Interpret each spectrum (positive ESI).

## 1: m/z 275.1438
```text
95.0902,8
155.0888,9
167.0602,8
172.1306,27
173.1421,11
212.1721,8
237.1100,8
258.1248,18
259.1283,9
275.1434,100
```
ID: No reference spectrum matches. Formula: undetermined. It comes off at 2.5 min.

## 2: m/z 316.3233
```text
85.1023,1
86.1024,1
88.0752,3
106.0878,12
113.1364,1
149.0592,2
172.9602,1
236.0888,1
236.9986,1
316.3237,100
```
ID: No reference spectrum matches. Tentative formulas, best first: C19H42NO2+ (27% of fragment height). Small ions: 106.0878 C4H12NO2+, 85.1023 C6H13+. It comes off at 3.4 min.

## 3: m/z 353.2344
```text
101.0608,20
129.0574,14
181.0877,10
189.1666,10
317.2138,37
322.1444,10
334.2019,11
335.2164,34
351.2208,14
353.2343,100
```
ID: C20H33O5+; most likely C20H32O5 as [M+H]+. No structure assigned. It comes off at 2.5 min.

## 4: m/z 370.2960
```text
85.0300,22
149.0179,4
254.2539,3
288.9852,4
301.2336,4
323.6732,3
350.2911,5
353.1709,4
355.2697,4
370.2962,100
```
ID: Best ion formula, uncertain: C21H40NO4+. It comes off at 3.3 min.

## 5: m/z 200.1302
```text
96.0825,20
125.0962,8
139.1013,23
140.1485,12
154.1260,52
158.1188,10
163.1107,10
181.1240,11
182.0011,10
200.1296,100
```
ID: The ion is C10H18NO3+. This scan alone may not settle the call. It comes off at 2.3 min.

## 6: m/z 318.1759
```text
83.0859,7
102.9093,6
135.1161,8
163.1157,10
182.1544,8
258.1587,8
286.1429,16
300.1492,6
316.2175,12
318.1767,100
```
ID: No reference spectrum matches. Formula: undetermined. Small ions: 83.0859 C6H11+. It comes off at 2.6 min.

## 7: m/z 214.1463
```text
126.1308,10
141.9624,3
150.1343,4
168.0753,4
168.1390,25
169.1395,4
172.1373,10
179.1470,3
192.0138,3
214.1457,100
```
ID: The ion is C11H20NO3+. This scan alone may not settle the call. It comes off at 2.5 min.

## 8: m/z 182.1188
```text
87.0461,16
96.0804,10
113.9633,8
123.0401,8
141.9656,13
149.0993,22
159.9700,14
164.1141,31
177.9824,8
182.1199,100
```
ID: Best ion formula, uncertain: C10H16NO2+. This ion alone may not settle the call. It comes off at 2.6 min.

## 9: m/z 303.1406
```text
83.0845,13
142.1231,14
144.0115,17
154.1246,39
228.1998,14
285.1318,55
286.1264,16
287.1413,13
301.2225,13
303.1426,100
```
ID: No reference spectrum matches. Formula: undetermined. Precursor loses H2O to 285.1318. Small ions: 154.1246 C9H16NO+. It comes off at 2.7 min.

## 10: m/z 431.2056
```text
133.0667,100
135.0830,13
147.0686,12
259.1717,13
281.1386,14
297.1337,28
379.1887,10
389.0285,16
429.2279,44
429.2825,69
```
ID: Best ion formula, uncertain: C24H31O7+. This scan alone may not settle the call. It comes off at 3.2 min.
Assigned peaks: m/z 297.1337 C15H21O6+; m/z 281.1386 C15H21O5+; m/z 259.1717 C17H23O2+; m/z 133.0667 C9H9O+

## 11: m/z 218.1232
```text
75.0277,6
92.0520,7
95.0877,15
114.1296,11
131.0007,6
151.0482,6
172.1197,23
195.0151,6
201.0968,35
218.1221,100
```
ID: Best ion formula, uncertain: C10H20NO2S+. This spectrum alone may not be enough to confirm it. It comes off at 2.3 min.

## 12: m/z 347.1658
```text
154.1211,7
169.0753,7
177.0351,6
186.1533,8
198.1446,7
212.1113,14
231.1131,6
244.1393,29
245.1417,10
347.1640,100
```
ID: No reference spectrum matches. Formula: undetermined. It comes off at 2.4 min.

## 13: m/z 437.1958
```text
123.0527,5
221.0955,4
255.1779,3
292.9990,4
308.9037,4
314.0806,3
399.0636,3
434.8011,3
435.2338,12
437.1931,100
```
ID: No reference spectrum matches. Formula: undetermined. It comes off at 3.2 min.

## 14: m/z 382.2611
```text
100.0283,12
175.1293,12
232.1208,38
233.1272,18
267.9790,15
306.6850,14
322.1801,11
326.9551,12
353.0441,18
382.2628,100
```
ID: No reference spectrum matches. Formula: undetermined. It comes off at 2.8 min.

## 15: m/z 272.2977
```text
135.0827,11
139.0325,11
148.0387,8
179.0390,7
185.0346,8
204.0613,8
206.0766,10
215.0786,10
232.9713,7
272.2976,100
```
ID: Best ion formula, uncertain: C17H38NO+. This scan alone may not settle the call. It comes off at 3.6 min.

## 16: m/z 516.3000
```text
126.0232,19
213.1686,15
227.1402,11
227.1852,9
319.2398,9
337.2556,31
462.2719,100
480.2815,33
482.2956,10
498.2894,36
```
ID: Likely Taurocholic acid, CC(CCC(=O)NCCS(=O)(=O)O)C1CCC2C3C(O)CC4CC(O)CCC4(C)C3CC(O)C12C or a close isomer (C26H45NO7S, [M+H]+). Class: Steroids and steroid derivatives. It comes off at 2.5 min.
Candidates for C26H45NO7S [M+H]+, with the chance of each: taurohyocholic acid, CC(CCC(=O)NCCS(=O)(=O)O)C1CCC2C3C(O)C(O)C4CC(O)CCC4(C)C3CCC12C, p=9%; Taurocholic acid, CC(CCC(=O)NCCS(=O)(=O)O)C1CCC2C3C(O)CC4CC(O)CCC4(C)C3CC(O)C12C, p=9%; CC(CCC(=O)NCCS(=O)(=O)O)C1CCC2C3(O)CCC4CC(O)CCC4(C)C3CC(O)C12C, p=5%; not listed, p=77%
Assigned peaks: m/z 498.2894 C26H44NO6S+ (loss of H2O); m/z 480.2815 C26H42NO5S+ (loss of 2 H2O); m/z 462.2719 C26H40NO4S+ (loss of 3 H2O); m/z 337.2556 C24H33O+; m/z 227.1852 C14H27S+; m/z 213.1686 C13H25S+; m/z 126.0232 C2H8NO3S+

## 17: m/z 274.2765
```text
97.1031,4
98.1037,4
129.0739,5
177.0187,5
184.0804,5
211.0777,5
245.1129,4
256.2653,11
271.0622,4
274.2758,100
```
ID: Best ion formula, uncertain: C16H36NO2+. It comes off at 3.0 min.

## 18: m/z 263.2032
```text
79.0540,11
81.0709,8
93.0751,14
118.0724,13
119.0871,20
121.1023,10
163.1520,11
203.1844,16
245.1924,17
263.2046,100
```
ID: Best ion formula, uncertain: C17H27O2+. It comes off at 3.6 min.

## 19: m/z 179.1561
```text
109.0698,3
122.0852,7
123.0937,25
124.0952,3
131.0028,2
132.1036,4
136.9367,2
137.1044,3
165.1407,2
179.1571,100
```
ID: Best ion formula, uncertain: C11H19N2+. This spectrum alone may not be enough to confirm it. It comes off at 3.1 min.
Candidates for C11H18N2 [M+H]+, with the chance of each: Cc1cnc(C)c(CCC(C)C)n1, p=11%; 2,5-Dimethyl-3-(2-methylbutyl)pyrazine, CCC(C)Cc1nc(C)cnc1C, p=4%; 3,5-dimethyl-2-(3-methylbutyl)pyrazine, Cc1cnc(CCC(C)C)c(C)n1, p=3%; 2,3-dimethyl-5-(2-methylbutyl)pyrazine, CCC(C)Cc1cnc(C)c(C)n1, p=3%; not listed, p=79%
Assigned peaks: m/z 179.1571 C11H19N2+ (precursor); m/z 165.1407 C10H17N2+ (loss of CH2); m/z 123.0937 C7H11N2+ (loss of C4H8); m/z 122.0852 C7H10N2+•

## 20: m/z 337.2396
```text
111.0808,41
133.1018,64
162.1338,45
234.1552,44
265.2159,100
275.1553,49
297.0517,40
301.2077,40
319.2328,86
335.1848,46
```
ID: The ion is C20H33O4+. It comes off at 2.7 min.

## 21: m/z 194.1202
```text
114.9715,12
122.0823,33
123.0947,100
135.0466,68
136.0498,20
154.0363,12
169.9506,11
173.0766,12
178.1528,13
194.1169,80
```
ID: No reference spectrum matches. Formula: undetermined. Precursor loses C3H9N to 135.0466. It comes off at 3.6 min.

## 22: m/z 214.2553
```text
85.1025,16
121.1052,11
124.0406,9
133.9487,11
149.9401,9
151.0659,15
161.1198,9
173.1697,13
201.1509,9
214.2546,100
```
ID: Best ion formula, uncertain: C14H32N+. This scan alone may not settle the call. It comes off at 3.5 min.

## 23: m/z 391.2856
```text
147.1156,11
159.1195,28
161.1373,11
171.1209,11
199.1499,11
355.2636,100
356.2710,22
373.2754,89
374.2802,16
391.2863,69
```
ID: The ion is C24H39O4+. Class: Steroids and steroid derivatives. This scan alone may not settle the call. It comes off at 2.8 min.
Assigned peaks: m/z 391.2863 C24H39O4+ (precursor); m/z 373.2754 C24H37O3+ (loss of H2O); m/z 355.2636 C24H35O2+ (loss of 2 H2O); m/z 199.1499 C15H19+

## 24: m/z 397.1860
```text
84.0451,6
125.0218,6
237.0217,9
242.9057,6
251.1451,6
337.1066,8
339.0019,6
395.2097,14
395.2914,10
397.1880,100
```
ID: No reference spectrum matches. Formula: undetermined. Small ions: 84.0451 C4H6NO+. Often a marker: 84.0451 (glutamate or glutamine fragment); isomers are possible. It comes off at 3.0 min.

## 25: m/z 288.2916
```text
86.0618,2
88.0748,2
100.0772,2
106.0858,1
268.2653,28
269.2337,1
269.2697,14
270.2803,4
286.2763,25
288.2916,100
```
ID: The ion is C17H38NO2+. It comes off at 3.2 min.

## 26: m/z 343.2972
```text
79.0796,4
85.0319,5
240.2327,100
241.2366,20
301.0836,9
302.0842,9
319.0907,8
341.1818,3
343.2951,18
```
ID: Best ion formula, uncertain: C19H39N2O3+. This scan alone may not settle the call. It comes off at 2.9 min.
Assigned peaks: m/z 343.2951 C19H39N2O3+ (precursor); m/z 240.2327 C15H30NO+

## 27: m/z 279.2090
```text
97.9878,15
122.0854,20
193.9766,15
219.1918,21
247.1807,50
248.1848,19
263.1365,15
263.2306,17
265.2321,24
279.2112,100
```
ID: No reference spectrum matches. Formula: undetermined. It comes off at 3.5 min.

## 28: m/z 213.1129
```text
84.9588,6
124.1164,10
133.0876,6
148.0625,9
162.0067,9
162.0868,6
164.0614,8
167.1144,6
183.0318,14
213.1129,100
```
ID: The ion is C11H17O4+. This scan alone may not settle the call. It comes off at 2.4 min.

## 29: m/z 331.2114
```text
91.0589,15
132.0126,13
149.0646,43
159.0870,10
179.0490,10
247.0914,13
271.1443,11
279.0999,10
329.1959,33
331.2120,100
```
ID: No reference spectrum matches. Formula: undetermined. It comes off at 2.3 min.

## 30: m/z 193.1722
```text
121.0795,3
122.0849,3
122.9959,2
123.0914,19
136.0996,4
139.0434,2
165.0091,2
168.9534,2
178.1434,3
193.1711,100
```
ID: Best ion formula, uncertain: C12H21N2+. It comes off at 3.6 min.

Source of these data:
Species: Mus musculus
Instrument: maXis
Treatment: poly I:C, Streptococcus
Material: brain
Project: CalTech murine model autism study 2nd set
